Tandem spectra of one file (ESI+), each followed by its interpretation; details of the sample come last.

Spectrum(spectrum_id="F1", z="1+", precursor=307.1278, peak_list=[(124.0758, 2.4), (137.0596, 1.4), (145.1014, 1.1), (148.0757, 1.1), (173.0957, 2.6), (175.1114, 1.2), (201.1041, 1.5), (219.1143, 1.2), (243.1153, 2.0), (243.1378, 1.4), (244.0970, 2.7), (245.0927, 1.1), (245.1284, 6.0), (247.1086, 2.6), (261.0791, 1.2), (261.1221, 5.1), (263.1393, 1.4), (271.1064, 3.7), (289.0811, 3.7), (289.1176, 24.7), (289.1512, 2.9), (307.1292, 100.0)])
By mass alone: 173.0957 C12H13O+, 124.0758 C7H10NO+. No confident formula. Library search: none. RT 113 s.

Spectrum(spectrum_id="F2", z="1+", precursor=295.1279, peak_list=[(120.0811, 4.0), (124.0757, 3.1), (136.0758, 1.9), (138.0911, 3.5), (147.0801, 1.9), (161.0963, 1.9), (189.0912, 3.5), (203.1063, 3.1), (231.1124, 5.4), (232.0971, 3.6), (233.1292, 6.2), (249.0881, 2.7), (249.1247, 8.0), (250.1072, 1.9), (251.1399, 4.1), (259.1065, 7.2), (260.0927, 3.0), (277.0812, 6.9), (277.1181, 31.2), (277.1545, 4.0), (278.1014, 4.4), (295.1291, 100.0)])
By mass alone: 147.0801 C10H11O+, 138.0911 C8H12NO+, 136.0758 C8H10NO+, 124.0757 C7H10NO+, 120.0811 C8H10N+. No confident formula. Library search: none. RT 114 s.

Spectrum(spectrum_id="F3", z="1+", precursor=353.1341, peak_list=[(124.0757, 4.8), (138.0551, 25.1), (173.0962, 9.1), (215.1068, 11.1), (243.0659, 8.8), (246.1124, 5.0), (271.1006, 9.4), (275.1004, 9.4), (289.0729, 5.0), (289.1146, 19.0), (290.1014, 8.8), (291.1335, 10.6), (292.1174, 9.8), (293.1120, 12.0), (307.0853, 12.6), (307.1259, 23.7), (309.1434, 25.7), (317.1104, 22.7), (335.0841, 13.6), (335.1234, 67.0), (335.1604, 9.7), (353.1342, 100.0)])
By mass alone: 138.0551 C7H8NO2+, 124.0757 C7H10NO+. No confident formula. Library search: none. RT 121 s.

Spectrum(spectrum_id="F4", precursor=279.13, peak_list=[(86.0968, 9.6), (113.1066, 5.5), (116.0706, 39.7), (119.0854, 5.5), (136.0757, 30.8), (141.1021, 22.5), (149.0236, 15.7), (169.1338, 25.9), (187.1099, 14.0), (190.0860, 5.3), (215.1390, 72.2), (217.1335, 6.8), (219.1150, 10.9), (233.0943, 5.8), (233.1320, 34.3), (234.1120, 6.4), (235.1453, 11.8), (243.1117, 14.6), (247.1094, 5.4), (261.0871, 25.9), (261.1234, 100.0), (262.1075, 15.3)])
By mass alone: 169.1338 C9H17N2O+, 141.1021 C7H13N2O+, 136.0757 C8H10NO+, 119.0854 C9H11+, 116.0706 C5H10NO2+, 86.0968 C5H12N+. No confident formula. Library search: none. RT 118 s.

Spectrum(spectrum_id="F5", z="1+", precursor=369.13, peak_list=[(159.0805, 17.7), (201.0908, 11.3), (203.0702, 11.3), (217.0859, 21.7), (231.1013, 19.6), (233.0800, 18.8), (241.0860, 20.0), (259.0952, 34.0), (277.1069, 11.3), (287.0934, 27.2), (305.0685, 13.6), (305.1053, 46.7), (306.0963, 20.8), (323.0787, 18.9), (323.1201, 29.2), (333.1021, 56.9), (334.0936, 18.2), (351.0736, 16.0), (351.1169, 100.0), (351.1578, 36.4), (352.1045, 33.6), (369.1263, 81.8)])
No confident formula. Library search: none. RT 122 s.

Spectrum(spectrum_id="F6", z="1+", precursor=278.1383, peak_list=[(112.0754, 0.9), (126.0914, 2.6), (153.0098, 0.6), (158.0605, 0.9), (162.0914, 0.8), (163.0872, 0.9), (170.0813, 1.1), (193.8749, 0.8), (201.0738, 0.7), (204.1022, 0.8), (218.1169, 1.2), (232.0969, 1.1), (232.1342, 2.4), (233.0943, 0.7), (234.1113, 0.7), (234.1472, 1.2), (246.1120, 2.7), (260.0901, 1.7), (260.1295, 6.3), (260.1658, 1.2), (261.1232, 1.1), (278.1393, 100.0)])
By mass alone: 170.0813 C8H12NO3+, 126.0914 C7H12NO+, 112.0754 C6H10NO+. No confident formula. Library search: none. RT 110 s.

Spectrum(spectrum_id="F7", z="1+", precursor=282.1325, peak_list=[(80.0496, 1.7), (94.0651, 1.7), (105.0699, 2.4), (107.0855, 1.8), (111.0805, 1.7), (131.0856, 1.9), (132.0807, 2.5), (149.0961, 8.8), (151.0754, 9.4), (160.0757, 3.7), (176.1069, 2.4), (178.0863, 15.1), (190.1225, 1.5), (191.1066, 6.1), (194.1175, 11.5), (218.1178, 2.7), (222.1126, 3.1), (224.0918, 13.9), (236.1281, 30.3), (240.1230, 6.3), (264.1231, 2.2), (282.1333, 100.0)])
By mass alone: 151.0754 C9H11O2+, 149.0961 C10H13O+, 132.0807 C9H10N+, 131.0856 C10H11+, 111.0805 C7H11O+, 107.0855 C8H11+, 105.0699 C8H9+, 94.0651 C6H8N+, 80.0496 C5H6N+. No confident formula. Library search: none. RT 116 s.

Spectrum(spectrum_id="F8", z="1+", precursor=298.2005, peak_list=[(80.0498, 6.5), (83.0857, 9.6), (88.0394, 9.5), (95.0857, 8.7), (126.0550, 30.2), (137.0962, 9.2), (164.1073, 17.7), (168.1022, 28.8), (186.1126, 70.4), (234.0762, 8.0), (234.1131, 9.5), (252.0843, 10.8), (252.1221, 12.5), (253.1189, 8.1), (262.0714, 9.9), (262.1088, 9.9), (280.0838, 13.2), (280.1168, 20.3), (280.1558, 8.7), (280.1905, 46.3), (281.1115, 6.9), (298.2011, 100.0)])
By mass alone: 168.1022 C9H14NO2+, 164.1073 C10H14NO+, 137.0962 C9H13O+, 126.0550 C6H8NO2+, 95.0857 C7H11+, 88.0394 C3H6NO2+, 83.0857 C6H11+, 80.0498 C5H6N+. No confident formula. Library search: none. RT 125 s.

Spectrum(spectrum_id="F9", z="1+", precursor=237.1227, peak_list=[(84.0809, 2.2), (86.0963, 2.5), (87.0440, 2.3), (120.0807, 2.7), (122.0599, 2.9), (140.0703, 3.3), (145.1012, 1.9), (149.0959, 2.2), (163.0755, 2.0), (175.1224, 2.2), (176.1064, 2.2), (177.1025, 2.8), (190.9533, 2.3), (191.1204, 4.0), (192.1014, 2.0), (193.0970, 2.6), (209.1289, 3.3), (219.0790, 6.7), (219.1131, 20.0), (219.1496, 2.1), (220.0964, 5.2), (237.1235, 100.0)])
By mass alone: 149.0959 C10H13O+, 140.0703 C7H10NO2+, 122.0599 C7H8NO+, 120.0807 C8H10N+, 87.0440 C4H7O2+, 86.0963 C5H12N+, 84.0809 C5H10N+. No confident formula. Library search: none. RT 123 s.

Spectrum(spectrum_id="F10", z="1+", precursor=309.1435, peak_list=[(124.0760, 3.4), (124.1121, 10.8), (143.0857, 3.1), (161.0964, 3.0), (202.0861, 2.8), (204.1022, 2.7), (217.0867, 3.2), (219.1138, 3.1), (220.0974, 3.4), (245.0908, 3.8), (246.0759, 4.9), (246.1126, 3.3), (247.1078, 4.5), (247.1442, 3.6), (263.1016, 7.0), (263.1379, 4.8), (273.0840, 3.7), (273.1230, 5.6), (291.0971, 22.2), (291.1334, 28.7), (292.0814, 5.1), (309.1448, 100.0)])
By mass alone: 143.0857 C11H11+, 124.1121 C8H14N+, 124.0760 C7H10NO+. No confident formula. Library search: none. RT 120 s.

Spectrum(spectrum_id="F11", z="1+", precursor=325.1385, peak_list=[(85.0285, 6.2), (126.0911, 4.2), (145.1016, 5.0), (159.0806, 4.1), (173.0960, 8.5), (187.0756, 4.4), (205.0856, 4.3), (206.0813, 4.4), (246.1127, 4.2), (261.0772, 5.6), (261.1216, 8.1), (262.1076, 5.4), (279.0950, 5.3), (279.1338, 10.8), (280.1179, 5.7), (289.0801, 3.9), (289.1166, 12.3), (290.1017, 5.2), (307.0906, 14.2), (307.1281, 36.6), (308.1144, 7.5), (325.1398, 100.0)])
By mass alone: 126.0911 C7H12NO+, 85.0285 C4H5O2+. No confident formula. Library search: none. RT 123 s.

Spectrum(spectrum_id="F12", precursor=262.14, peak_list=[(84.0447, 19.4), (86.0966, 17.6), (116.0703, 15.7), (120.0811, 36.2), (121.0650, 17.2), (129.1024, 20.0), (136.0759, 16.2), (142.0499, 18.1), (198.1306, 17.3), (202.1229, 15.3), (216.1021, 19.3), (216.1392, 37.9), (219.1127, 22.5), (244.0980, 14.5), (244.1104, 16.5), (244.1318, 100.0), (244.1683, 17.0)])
By mass alone: 142.0499 C6H8NO3+, 136.0759 C8H10NO+, 129.1024 C6H13N2O+, 121.0650 C8H9O+, 120.0811 C8H10N+, 116.0703 C5H10NO2+, 86.0966 C5H12N+, 84.0447 C4H6NO+. No confident formula. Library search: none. RT 121 s.

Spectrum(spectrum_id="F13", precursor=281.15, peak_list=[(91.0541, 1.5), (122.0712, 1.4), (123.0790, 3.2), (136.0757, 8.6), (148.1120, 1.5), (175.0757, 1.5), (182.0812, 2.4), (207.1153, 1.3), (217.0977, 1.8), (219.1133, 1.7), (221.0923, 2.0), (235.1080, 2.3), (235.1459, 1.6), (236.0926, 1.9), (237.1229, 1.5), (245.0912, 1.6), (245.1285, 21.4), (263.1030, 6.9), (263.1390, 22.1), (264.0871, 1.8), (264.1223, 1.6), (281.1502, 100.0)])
By mass alone: 148.1120 C10H14N+, 136.0757 C8H10NO+, 122.0712 C6H8N3+, 91.0541 C7H7+. No confident formula. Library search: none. RT 113 s.

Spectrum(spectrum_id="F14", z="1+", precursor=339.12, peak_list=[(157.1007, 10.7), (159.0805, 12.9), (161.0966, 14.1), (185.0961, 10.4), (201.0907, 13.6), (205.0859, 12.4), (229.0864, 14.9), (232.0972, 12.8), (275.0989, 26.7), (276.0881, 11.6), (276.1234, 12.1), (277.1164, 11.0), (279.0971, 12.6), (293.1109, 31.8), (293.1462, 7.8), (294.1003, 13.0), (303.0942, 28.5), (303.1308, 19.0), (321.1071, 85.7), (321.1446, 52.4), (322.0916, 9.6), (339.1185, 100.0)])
No confident formula. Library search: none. RT 121 s.

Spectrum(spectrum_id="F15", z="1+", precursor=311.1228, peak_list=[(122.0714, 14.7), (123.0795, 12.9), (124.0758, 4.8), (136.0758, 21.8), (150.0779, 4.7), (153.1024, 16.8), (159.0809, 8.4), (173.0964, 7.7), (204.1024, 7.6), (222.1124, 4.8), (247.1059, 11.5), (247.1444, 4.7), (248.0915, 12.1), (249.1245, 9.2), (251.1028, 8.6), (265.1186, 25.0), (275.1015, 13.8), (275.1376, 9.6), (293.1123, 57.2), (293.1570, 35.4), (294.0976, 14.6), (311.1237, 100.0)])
By mass alone: 153.1024 C8H13N2O+, 150.0779 C6H8N5+, 136.0758 C8H10NO+, 124.0758 C7H10NO+, 122.0714 C6H8N3+. No confident formula. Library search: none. RT 115 s.

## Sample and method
Source given for the study: environmental samples
Instrument: Q Exactive
Extract: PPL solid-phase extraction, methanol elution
Material: seawater dissolved organic matter
Latitude and longitude as deposited: 34.85 N, 121.60 W
Method: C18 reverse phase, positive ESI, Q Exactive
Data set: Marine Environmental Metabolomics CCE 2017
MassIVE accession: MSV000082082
